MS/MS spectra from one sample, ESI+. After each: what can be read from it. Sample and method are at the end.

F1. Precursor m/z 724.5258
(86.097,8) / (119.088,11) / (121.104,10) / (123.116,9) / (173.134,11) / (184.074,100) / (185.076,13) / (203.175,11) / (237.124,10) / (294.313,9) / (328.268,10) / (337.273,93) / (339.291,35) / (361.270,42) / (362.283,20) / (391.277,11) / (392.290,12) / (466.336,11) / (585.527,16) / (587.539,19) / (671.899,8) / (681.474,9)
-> Tentative composition C41H75NO7P+. Class: Glycerophospholipids. RT = 7.7 min.
Peak assignments: 587.539 C39H71O3+ (loss of C2H4NO4P); 362.283 C26H36N+; 361.270 C23H37O3+; 339.291 C24H37N+•; 337.273 C21H37O3+; 294.313 C20H40N+; 237.124 C10H22O4P+; 123.116 C9H15+; 86.097 C5H12N+

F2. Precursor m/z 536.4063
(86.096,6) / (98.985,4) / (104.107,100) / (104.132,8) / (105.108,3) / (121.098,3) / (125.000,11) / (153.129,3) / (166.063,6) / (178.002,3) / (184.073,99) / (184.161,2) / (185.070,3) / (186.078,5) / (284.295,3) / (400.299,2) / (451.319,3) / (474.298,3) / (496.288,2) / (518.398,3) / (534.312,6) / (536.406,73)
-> A weak lead: LPC O-20:1, C28H58NO6P, [M+H]+. RT = 7.7 min.
Peak assignments: 536.406 C28H59NO6P+ (precursor); 104.107 C5H14NO+; 86.096 C5H12N+

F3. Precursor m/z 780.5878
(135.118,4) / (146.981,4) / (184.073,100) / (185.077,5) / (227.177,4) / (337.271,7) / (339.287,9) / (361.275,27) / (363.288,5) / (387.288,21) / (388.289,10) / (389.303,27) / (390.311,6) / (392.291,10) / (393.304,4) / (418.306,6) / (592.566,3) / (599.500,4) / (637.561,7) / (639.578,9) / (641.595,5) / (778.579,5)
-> Tentative composition C45H83NO7P+. RT = 7.7 min.
Peak assignments: 639.578 C40H80O3P+ (loss of C5H3NO4); 389.303 C25H41O3+; 387.288 C25H39O3+; 363.288 C23H39O3+; 361.275 C26H35N+•; 339.287 C21H39O3+; 337.271 C21H37O3+

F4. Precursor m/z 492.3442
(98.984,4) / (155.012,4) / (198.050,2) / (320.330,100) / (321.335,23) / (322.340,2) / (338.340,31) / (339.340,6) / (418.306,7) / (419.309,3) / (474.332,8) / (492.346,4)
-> Likely the lipid LPE O-20:2 (C25H50NO6P, [M+H]+). RT = 7.7 min.
Peak assignments: 492.346 C25H51NO6P+ (precursor); 474.332 C25H49NO5P+ (loss of H2O); 418.306 C22H45NO4P+ (loss of C3H6O2); 338.340 C22H44NO+ (loss of C3H7O5P); 320.330 C22H42N+ (loss of C3H9O6P)

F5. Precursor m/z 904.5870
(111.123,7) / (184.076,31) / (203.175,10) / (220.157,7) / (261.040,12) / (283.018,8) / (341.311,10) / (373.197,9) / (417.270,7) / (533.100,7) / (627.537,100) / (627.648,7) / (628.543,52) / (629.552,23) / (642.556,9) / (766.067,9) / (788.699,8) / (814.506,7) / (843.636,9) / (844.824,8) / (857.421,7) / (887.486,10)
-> Tentative composition C47H87NO13P+. Class: Glycerophospholipids. RT = 7.8 min.
Peak assignments: 283.018 C8H12O9P+

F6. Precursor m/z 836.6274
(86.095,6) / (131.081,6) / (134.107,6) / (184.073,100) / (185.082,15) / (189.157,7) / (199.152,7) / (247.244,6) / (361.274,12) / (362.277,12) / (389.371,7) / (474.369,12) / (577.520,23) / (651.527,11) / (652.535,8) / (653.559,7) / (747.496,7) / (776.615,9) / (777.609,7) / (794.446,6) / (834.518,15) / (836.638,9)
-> Tentative composition C47H92KNO6P+. Another ion of the same compound would help confirm this. RT = 7.8 min.
Peak assignments: 362.277 C23H38O3+•; 185.082 C12H11NO+•

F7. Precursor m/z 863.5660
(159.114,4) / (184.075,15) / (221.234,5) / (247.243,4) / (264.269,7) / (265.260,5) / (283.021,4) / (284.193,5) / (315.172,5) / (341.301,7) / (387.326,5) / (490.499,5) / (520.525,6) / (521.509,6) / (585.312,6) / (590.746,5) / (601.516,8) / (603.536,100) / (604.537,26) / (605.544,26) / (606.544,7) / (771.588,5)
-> Tentative composition C45H84O13P+. A better scan would help confirm this. RT = 7.8 min

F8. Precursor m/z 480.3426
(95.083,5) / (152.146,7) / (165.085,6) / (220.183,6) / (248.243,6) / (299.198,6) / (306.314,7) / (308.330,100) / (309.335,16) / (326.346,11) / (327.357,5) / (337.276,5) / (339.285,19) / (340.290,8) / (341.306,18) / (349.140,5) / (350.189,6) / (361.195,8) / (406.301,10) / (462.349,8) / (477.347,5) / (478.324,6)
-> Tentative composition C24H51NO6P+. RT = 7.9 min.
Peak assignments: 308.330 C21H42N+ (loss of C3H9O6P); 306.314 C21H40N+ (loss of C3H11O6P); 299.198 C13H32O5P+ (loss of C11H19NO)

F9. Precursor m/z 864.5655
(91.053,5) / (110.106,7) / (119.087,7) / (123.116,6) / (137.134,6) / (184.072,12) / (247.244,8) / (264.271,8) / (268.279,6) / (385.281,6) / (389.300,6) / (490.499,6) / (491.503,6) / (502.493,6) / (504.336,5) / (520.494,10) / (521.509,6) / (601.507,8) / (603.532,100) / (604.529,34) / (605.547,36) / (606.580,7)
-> A weak lead: PI 36:2, C45H83O13P, [M+H]+. The selected precursor is its M+1 isotope peak. RT = 7.9 min

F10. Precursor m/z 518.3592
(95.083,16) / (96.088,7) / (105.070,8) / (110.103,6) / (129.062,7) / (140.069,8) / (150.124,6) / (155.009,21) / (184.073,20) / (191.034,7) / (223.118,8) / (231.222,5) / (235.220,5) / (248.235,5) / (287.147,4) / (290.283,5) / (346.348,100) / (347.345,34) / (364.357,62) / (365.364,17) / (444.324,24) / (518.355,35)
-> The ion is C27H53NO6P+. RT = 7.9 min

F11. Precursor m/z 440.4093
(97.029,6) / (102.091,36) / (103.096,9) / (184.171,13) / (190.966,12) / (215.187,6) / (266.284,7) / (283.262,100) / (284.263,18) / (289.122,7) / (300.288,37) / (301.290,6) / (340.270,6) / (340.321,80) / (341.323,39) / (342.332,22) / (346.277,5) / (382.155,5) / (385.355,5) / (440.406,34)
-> Tentative composition C27H54NO3+. A better scan would help confirm this. RT = 8.0 min.
Peak assignments: 440.406 C27H54NO3+ (precursor); 340.321 C21H42NO2+ (loss of C6H12O); 300.288 C18H38NO2+ (loss of C9H16O); 283.262 C18H35O2+ (loss of C9H19NO); 266.284 C18H36N+ (loss of C9H18O3); 102.091 C5H12NO+; 97.029 C5H5O2+

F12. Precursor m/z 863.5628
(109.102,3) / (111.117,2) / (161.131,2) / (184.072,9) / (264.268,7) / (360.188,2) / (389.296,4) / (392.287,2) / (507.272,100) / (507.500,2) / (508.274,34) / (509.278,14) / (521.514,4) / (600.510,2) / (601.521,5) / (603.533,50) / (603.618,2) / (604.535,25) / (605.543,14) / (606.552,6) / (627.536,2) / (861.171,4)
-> Tentative composition C45H84O13P+. RT = 8.0 min.
Peak assignments: 603.533 C39H71O4+; 507.272 C24H44O9P+

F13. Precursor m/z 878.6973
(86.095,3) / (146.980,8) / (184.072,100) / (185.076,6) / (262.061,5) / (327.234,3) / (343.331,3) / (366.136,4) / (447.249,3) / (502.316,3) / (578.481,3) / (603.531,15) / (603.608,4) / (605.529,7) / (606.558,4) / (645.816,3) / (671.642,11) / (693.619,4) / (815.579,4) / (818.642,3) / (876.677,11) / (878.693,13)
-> Likely formula C52H96NO7P ([M+H]+, ion C52H97NO7P+). Class: Glycerophospholipids. RT = 8.1 min.
Peak assignments: 878.693 C52H97NO7P+ (precursor); 603.531 C39H71O4+; 262.061 C13H13NO3P+

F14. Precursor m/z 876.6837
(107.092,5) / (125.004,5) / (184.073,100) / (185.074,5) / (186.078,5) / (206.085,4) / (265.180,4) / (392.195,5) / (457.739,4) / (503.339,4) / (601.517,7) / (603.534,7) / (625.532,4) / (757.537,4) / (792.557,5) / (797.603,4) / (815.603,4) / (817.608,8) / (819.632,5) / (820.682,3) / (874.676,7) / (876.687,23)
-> Likely formula C52H94NO7P ([M+H]+, ion C52H95NO7P+). Class: Glycerophospholipids. RT = 8.1 min.
Peak assignments: 876.687 C52H95NO7P+ (precursor); 817.608 C49H86O7P+ (loss of C3H9N); 601.517 C39H69O4+; 392.195 C21H31NO4P+; 265.180 C16H25O3+

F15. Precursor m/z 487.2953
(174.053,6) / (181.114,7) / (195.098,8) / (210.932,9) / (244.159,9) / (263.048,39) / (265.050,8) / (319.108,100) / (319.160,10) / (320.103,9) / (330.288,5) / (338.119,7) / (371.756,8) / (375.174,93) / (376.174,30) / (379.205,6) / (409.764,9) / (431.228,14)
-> Tentative composition C29H44O4P+. A better scan would help confirm this. RT = 8.2 min

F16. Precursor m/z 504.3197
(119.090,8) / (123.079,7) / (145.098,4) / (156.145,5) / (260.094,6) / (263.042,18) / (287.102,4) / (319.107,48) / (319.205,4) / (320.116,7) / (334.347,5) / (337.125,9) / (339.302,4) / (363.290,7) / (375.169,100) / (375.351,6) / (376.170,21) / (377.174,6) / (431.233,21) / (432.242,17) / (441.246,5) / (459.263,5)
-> [M+NH4]+ of C29H43O4P; best candidate, uncertain: CC(C)(C)c1cc2c(c(C(C)(C)C)c1)OP(=O)(O)Oc1c(cc(C(C)(C)C)cc1C(C)(C)C)C2. RT = 8.2 min.
Peak assignments: 459.263 C27H40O4P+ (loss of C2H7N); 432.242 C25H37O4P+•; 431.233 C25H36O4P+ (loss of C4H11N); 375.169 C21H28O4P+ (loss of C8H19N); 339.302 C25H39+ (loss of C4H8NO4P); 334.347 C23H44N+ (loss of C6H3O4P); 319.107 C17H20O4P+ (loss of C12H27N)
Chance of each structure for C29H43O4P [M+NH4]+: CC(C)(C)c1cc2c(c(C(C)(C)C)c1)OP(=O)(O)Oc1c(cc(C(C)(C)C)cc1C(C)(C)C)C2: 55%; none of these: 45%

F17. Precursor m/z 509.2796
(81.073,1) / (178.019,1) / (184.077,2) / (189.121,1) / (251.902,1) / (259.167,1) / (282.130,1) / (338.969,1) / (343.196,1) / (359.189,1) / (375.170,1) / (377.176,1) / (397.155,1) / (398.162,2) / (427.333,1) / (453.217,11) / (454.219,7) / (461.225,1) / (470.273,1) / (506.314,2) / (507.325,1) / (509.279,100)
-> Tentative composition C29H43NaO4P+. Another ion of the same compound would help confirm this. RT = 8.2 min

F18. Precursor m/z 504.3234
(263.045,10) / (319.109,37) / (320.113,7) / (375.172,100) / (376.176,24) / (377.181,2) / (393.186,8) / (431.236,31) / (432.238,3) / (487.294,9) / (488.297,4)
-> [M+NH4]+ of C29H43O4P; best candidate, uncertain: CC(C)(C)c1cc2c(c(C(C)(C)C)c1)OP(=O)(O)Oc1c(cc(C(C)(C)C)cc1C(C)(C)C)C2. RT = 8.2 min.
Peak assignments: 487.294 C29H44O4P+ (loss of NH3); 375.172 C21H28O4P+ (loss of C8H19N); 319.109 C17H20O4P+ (loss of C12H27N); 263.045 C13H12O4P+
Chance of each structure for C29H43O4P [M+NH4]+: CC(C)(C)c1cc2c(c(C(C)(C)C)c1)OP(=O)(O)Oc1c(cc(C(C)(C)C)cc1C(C)(C)C)C2: 60%; none of these: 40%

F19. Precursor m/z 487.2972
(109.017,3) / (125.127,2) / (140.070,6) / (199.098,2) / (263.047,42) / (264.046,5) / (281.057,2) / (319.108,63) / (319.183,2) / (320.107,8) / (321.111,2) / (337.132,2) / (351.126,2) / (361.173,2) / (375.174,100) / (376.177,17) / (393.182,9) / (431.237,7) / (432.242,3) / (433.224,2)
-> Tentative composition C29H44O4P+. A better scan would help confirm this. RT = 8.2 min

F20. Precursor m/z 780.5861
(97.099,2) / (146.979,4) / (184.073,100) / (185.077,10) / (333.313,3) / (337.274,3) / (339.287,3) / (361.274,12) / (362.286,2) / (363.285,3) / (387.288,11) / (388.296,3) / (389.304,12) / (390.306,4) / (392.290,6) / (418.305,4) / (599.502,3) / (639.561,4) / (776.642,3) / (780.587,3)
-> Tentative composition C45H83NO7P+. RT = 8.3 min.
Peak assignments: 780.587 C45H83NO7P+ (precursor); 418.305 C22H45NO4P+; 389.304 C25H41O3+; 387.288 C25H39O3+

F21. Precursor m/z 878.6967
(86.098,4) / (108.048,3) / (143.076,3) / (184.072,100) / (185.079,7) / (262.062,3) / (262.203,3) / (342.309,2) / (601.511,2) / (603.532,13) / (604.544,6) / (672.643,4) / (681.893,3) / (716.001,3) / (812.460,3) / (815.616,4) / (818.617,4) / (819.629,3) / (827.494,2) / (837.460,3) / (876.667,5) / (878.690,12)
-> Likely the lipid PC O-44:5 (C52H96NO7P, [M+H]+). RT = 8.3 min.
Peak assignments: 878.690 C52H97NO7P+ (precursor); 603.532 C39H71O4+

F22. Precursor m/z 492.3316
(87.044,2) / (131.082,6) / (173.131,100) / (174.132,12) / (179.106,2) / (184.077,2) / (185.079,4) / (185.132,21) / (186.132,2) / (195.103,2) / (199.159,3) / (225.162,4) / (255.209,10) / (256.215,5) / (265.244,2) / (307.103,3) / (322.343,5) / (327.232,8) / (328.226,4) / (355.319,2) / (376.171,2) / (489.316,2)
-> Likely formula C28H42O6 ([M+NH4]+, ion C28H46NO6+). Class: Prenol lipids. RT = 8.3 min.
Peak assignments: 328.226 C21H30NO2+ (loss of C7H16O4); 255.209 C19H27+; 185.132 C14H17+; 185.079 C9H13O4+; 173.131 C13H17+
Chance of each structure for C28H42O6 [M+NH4]+: CC(=O)OCCOCCOCCOC(=O)C1(C)CCCC2(C)c3ccc(C(C)C)cc3CCC12 (in silico): 16%; COC(=O)CCOCCOCCOC(=O)C1(C)CCCC2(C)c3ccc(C(C)C)cc3CCC12 (in silico): 3%; none of these: 81%

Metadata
Source: Homo sapiens
Acquired on: maXis
Preparation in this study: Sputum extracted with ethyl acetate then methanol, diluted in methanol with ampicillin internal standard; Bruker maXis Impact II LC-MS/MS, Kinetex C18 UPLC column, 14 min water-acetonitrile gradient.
Extract: ethyl acetate and methanol
Material: sputum
Clinical group: cystic fibrosis
Method: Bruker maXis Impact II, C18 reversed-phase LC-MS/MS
Title: Longitudinal CF Sputum Samples
Tags: Cystic Fibrosis
MassIVE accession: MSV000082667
